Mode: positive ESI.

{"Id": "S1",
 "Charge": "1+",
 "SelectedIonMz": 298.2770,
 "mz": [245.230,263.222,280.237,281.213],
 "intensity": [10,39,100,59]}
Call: Ion formula C18H36NO2+; adduct and structure open. A better scan would help confirm this. Much of the strong signal is not assigned to this ion. Eluted at 1326 s.

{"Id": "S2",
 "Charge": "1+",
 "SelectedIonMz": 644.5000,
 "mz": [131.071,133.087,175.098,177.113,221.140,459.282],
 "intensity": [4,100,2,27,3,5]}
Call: [M+NH4]+ of C32H66O11; a weak lead is CCCCCCCCCCCCOCCOCCOCCOCCOCCOCCOCCOCCOCCOCCO or something close to it. Eluted at 1329 s.
Chance of each structure for C32H66O11 [M+NH4]+: CCCCCCCCCCCCOCCOCCOCCOCCOCCOCCOCCOCCOCCOCCO 0.68; none of these 0.32
Peaks: 131.071 C6H11O3+; 133.087 C6H13O3+; 177.113 C8H17O4+; 459.282 C20H43O11+

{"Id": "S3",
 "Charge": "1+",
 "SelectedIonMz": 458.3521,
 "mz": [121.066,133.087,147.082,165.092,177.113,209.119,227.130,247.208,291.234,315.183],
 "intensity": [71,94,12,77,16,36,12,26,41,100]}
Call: [M+NH4]+ of C25H44O6; a weak lead is CCCCCCC(C)(C)c1ccc(OCCOCCOCCOCCOCCO)cc1 or something close to it. Class: Benzene and substituted derivatives. Eluted at 1331 s.
Chance of each structure for C25H44O6 [M+NH4]+: CCCCCCC(C)(C)c1ccc(OCCOCCOCCOCCOCCO)cc1 0.26; CCCCCCCCCc1ccc(OCCOCCOCCOCCOCCO)cc1 0.11; CCCCCC(C)(CC)c1ccc(OCCOCCOCCOCCOCCO)cc1 0.04; CCC(C)CCC(CC)c1ccc(OCCOCCOCCOCCOCCO)cc1 0.04; none of these 0.55
Peaks: 121.066 C8H9O+; 147.082 C10H11O+; 165.092 C10H13O2+; 209.119 C12H17O3+; 227.130 C12H19O4+; 247.208 C17H27O+; 315.183 C16H27O6+

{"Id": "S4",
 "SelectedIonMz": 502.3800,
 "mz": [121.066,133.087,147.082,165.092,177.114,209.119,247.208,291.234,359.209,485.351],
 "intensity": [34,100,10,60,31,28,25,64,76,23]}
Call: [M+NH4]+ of C27H48O7; a weak lead is CCCCCCCCCc1ccc(OCCOCCOCCOCCOCCOCCO)cc1 or something close to it. Eluted at 1332 s.
Chance of each structure for C27H48O7 [M+NH4]+: CCCCCCCCCc1ccc(OCCOCCOCCOCCOCCOCCO)cc1 0.37; CCCCCCC(C)(C)c1ccc(OCCOCCOCCOCCOCCOCCO)cc1 0.29; CCC(C)CCC(CC)c1ccc(OCCOCCOCCOCCOCCOCCO)cc1 0.04; none of these 0.30
Peaks: 121.066 C8H9O+; 147.082 C10H11O+; 165.092 C10H13O2+; 209.119 C12H17O3+; 247.208 C17H27O+; 359.209 C18H31O7+; 485.351 C27H49O7+ (NH3 lost)

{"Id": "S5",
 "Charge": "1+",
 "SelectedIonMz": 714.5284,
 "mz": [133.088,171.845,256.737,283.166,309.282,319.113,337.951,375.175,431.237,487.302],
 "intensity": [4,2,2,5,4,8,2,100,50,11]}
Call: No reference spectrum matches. Tentative formulas, best first: C43H73NO5P+, score 0.37. Eluted at 1341 s.

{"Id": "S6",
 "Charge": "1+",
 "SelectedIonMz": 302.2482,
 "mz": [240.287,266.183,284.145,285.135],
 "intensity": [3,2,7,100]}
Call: Best ion formula, uncertain: C18H33NNaO+. This ion alone may not settle the call. Much of the strong signal is not assigned to this ion. Eluted at 1345 s.

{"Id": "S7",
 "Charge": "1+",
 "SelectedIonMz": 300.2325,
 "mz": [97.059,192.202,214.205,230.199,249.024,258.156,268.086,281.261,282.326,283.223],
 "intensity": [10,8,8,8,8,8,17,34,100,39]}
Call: Ion formula C18H31NNaO+; adduct and structure open. This ion alone may not settle the call. Eluted at 1407 s.

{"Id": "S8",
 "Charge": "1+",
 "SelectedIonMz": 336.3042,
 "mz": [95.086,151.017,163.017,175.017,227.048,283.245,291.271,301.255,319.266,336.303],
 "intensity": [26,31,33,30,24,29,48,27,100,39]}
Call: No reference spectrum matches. No confident formula. Small ions: 95.086 C7H11+. Eluted at 1410 s.

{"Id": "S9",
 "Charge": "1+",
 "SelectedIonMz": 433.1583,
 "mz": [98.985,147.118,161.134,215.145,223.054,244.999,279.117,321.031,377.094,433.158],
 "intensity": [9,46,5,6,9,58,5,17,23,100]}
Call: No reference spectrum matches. No confident formula. Precursor loses C4H8 to 377.094. Small ions: 161.134 C12H17+, 147.118 C11H15+. Eluted at 1428 s.

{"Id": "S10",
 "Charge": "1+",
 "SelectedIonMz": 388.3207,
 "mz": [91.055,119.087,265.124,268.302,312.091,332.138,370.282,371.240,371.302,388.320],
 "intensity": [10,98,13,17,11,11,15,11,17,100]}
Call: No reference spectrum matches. No confident formula. Small ions: 119.087 C9H11+, 91.055 C7H7+. Eluted at 1456 s.

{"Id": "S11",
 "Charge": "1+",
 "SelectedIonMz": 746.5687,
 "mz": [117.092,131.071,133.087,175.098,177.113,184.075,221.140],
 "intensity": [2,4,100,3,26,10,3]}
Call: [M+NH4]+ of C37H76O13; a weak lead is CCCCCCCCCCCCCOCCOCCOCCOCCOCCOCCOCCOCCOCCOCCOCCOCCO or something close to it. Eluted at 1470 s.
Chance of each structure for C37H76O13 [M+NH4]+: CCCCCCCCCCCCCOCCOCCOCCOCCOCCOCCOCCOCCOCCOCCOCCOCCO 0.18; CC(C)CCCCCCCCCCOCCOCCOCCOCCOCCOCCOCCOCCOCCOCCOCCOCCO 0.06; none of these 0.76
Peaks: 131.071 C6H11O3+; 133.087 C6H13O3+; 177.113 C8H17O4+; 184.075 C9H12O4+•

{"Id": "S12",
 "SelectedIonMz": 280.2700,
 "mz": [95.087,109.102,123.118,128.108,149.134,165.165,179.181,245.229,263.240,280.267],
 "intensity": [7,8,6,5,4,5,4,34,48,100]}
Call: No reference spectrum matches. No confident formula. Eluted at 1475 s.

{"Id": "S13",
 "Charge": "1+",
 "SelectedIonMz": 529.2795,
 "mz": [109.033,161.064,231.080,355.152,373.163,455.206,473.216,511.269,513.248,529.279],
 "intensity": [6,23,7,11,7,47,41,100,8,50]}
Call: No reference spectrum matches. Tentative formulas, best first: C27H46O6PS+, score 0.19. Precursor loses H2O to 511.269, C4H8 to 473.216. Eluted at 1505 s.

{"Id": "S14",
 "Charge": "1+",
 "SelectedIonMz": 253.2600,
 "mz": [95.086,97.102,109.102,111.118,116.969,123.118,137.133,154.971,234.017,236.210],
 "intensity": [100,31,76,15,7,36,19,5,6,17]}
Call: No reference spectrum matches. No confident formula. Eluted at 1516 s.

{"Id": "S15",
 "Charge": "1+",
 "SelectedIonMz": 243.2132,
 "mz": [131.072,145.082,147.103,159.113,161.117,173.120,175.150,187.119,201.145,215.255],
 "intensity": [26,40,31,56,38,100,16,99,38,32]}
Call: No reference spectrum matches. No confident formula. Precursor loses C5H8 to 175.150. Eluted at 1517 s.

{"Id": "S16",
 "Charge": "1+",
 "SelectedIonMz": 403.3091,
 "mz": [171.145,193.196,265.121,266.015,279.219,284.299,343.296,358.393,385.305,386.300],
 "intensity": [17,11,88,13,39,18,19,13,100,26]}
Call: Best ion formula, uncertain: C22H43O6+. Much of the strong signal is not assigned to this ion. Eluted at 1523 s.

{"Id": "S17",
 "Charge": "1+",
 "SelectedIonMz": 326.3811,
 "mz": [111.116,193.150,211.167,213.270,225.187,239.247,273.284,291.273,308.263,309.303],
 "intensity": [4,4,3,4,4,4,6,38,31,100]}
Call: Best ion formula, uncertain: C22H48N+. Eluted at 1527 s.

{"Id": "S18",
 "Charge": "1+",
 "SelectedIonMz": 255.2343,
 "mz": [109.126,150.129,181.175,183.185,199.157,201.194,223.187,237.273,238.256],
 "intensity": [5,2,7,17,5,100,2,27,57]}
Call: Ion formula C16H31O2+; adduct and structure open. A better scan would help confirm this. Much of the strong signal is not assigned to this ion. Eluted at 1535 s.

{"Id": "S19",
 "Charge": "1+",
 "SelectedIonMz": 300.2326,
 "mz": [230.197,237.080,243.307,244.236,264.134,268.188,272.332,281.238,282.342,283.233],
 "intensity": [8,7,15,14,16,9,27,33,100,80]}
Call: Best ion formula, uncertain: C18H31NNaO+. This ion alone may not settle the call. Eluted at 1542 s.

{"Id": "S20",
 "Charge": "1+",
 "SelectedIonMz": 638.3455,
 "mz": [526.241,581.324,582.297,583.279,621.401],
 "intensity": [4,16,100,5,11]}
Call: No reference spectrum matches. Tentative formulas, best first: C29H52NO14+, score 0.13. Eluted at 1543 s.

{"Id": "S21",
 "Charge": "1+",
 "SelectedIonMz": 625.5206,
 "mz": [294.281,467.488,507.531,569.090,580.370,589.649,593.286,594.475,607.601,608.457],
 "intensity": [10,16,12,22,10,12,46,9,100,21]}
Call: Best ion formula, uncertain: C36H69N2O6+. This ion alone may not settle the call. Much of the strong signal is not assigned to this ion. Eluted at 1547 s.

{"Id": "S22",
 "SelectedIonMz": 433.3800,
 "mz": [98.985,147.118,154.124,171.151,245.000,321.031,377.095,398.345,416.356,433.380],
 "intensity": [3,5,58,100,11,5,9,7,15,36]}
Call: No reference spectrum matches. Tentative formulas, best first: C25H50N2NaO2+, score 0.12. Small ions: 171.151 C9H19N2O+, 154.124 C9H16NO+, 147.118 C11H15+. Eluted at 1567 s.

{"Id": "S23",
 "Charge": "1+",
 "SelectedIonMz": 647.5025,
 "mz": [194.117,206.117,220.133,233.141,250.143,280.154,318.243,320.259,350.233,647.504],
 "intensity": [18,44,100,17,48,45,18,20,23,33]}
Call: Ion C36H68N2NaO6+, likely [M+Na]+ of C36H68N2O6; structure open. Eluted at 1568 s.
Peaks: 194.117 C9H17NNaO2+; 206.117 C10H17NNaO2+; 220.133 C11H19NNaO2+; 233.141 C11H21O5+; 250.143 C12H21NNaO3+; 280.154 C13H23NNaO4+; 318.243 C18H33NNaO2+; 320.259 C18H35NNaO2+; 350.233 C18H33NNaO4+; 647.504 C36H68N2NaO6+ (precursor)

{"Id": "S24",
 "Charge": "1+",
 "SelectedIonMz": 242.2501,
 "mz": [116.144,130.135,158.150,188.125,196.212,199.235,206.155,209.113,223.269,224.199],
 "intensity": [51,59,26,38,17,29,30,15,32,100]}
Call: Best ion formula, uncertain: C15H32NO+. Eluted at 1576 s.

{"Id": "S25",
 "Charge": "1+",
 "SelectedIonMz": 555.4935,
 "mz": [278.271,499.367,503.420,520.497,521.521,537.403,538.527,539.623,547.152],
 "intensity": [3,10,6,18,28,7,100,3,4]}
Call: Best ion formula, uncertain: C36H63N2O2+. This ion alone may not settle the call. Much of the strong signal is not assigned to this ion. Eluted at 1582 s.

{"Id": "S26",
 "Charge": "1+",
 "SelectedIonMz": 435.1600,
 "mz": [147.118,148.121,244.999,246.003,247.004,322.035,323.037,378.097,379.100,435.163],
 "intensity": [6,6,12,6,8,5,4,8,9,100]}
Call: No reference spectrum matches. No confident formula. Small ions: 147.118 C11H15+. Eluted at 1605 s.

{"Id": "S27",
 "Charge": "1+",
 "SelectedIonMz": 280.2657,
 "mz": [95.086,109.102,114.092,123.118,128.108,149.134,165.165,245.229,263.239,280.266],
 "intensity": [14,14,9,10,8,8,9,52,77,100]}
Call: Ion C18H34NO+, likely [M+H]+ of C18H33NO; structure open. Eluted at 1607 s.
Peaks: 95.086 C7H11+; 109.102 C8H13+; 114.092 C6H12NO+; 123.118 C9H15+; 128.108 C7H14NO+; 149.134 C11H17+; 165.165 C12H21+; 245.229 C18H29+ (H2O + NH3 lost); 263.239 C18H31O+ (NH3 lost); 280.266 C18H34NO+ (precursor)

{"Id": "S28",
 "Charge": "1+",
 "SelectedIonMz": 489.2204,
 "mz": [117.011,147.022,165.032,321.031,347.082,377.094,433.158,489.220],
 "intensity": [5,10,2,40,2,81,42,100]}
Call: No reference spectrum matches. Tentative formulas, best first: C28H35NaO4P+, score 0.15. Precursor loses C4H8 to 433.158. Eluted at 1608 s.

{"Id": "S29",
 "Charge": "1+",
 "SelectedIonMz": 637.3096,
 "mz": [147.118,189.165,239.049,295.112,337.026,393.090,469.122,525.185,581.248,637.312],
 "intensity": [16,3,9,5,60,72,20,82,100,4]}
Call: Best ion formula, uncertain: C33H51O8P2+. Eluted at 1630 s.
Chance of each structure for C33H50O8P2 [M+H]+: CC(C)(C)c1ccc(OP2(=O)OCC3(CO2)COP(=O)(Oc2ccc(C(C)(C)C)cc2C(C)(C)C)OC3)c(C(C)(C)C)c1 0.37; none of these 0.63
Peaks: 147.118 C11H15+; 239.049 C11H12O4P+; 295.112 C15H20O4P+; 337.026 C11H15O8P2+; 393.090 C15H23O8P2+; 469.122 C21H27O8P2+; 525.185 C25H35O8P2+; 581.248 C29H43O8P2+ (C4H8 lost); 637.312 C33H51O8P2+ (precursor)

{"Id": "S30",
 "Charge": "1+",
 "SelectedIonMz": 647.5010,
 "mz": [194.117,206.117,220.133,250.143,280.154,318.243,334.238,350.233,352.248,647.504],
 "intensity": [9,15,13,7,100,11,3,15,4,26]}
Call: Ion C36H68N2NaO6+, likely [M+Na]+ of C36H68N2O6; structure open. Eluted at 1645 s.
Peaks: 194.117 C9H17NNaO2+; 206.117 C10H17NNaO2+; 220.133 C11H19NNaO2+; 250.143 C12H21NNaO3+; 280.154 C13H23NNaO4+; 318.243 C18H33NNaO2+; 350.233 C18H33NNaO4+; 647.504 C36H68N2NaO6+ (precursor)

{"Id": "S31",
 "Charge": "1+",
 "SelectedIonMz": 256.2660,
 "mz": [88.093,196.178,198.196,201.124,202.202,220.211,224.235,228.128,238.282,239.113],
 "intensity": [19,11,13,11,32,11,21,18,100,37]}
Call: Best ion formula, uncertain: C16H34NO+. Much of the strong signal is not assigned to this ion. Eluted at 1648 s.

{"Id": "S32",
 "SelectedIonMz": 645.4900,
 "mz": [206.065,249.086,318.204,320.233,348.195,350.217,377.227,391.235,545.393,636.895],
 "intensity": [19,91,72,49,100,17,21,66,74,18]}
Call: Ion C36H66N2NaO6+, likely [M+Na]+ of C36H66N2O6; structure open. A better scan would help confirm this. Eluted at 1649 s.
Peaks: 206.065 C5H13NNaO6+; 249.086 C10H14N2NaO4+; 348.195 C18H29NaO5+•; 391.235 C20H34NNaO5+•

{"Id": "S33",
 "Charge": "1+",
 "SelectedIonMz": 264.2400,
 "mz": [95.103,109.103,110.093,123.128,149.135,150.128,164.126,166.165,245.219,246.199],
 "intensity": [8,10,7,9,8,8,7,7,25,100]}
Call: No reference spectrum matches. No confident formula. Eluted at 1655 s.

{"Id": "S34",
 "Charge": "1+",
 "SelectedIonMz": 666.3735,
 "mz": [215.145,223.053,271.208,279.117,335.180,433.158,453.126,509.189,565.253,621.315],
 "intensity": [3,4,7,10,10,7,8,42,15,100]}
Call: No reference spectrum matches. Tentative formulas, best first: C29H57NNaO14+, score 0.21. Precursor loses C2H7N to 621.315. Eluted at 1662 s.

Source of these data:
Organism: Mus musculus
Instrument: LTQ Orbitrap Velos
Preparation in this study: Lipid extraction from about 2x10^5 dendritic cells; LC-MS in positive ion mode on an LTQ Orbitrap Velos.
This injection: material: dendritic cells; time: 0 h; treatment: untreated; method: lipidomics, positive mode, LTQ Orbitrap Velos
Dataset: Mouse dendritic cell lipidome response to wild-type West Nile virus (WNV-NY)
Tags: omics, proteomics, West Nile virus
